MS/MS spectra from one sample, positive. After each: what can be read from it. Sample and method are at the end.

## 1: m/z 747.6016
184.072:999 732.546:208 733.558:200 747.610:119 146.981:110 185.075:90 744.558:87 734.565:85 387.288:65[C25H39O3+] 729.520:54 745.555:52 91.055:50 728.512:48 572.469:46 359.263:43 549.494:42 744.469:40 186.085:40 361.268:39 609.497:39 611.535:38 124.998:37
Call: Ion formula probably C41H84N2O7P+. A better scan would help confirm this. (p = 0.71). Eluted at 16.3 min.

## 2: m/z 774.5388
184.073:999 146.982:188 754.535:159 732.553:114 185.075:110 772.519:107 774.531:98[precursor] 772.575:95 125.000:95 728.520:81 755.542:75 725.551:67 772.616:65 186.076:58 771.563:57 733.568:56 758.553:56 762.600:55 759.575:54 571.469:51[C37H63O4+] 770.576:44
Call: Ion formula probably C45H77NO7P+. (p = 0.80). Eluted at 16.4 min.

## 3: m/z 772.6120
184.074:999 146.982:152 758.569:147 759.570:131 185.075:90 760.587:66 598.484:43 754.536:43 768.578:43 186.074:42[C8H12NO4+] 732.563:40 597.492:38 769.581:37 755.550:35 733.566:35 770.574:33 125.001:32 766.588:29 575.496:26 441.234:26 95.087:24 147.985:24
Call: Ion formula probably C44H87NO7P+. (p = 0.62). Eluted at 16.6 min.

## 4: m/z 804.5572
184.073:999 146.982:356 804.556:215[precursor] 623.509:100 601.519:78[C39H69O4+] 781.554:66 780.554:64 801.565:55 622.487:53 149.132:46[C11H17+] 95.087:45 784.583:42 621.484:41 758.565:41 125.002:40 465.225:39 624.509:38 745.483:38 748.483:38 625.511:37 185.075:35 747.498:35
Call: Likely the lipid PC 38:7 (C46H78NO8P, [M+H]+). (p = 0.89). Eluted at 16.7 min.

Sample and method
Species: Homo sapiens
Instrument: maXis
Preparation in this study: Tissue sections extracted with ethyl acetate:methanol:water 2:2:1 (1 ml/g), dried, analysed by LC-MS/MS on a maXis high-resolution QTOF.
Extract: ethyl acetate:methanol:water 2:2:1
Material: lung tissue
Clinical group: cystic fibrosis
Title: Cystic Fibrosis Human lung tissue
Accession: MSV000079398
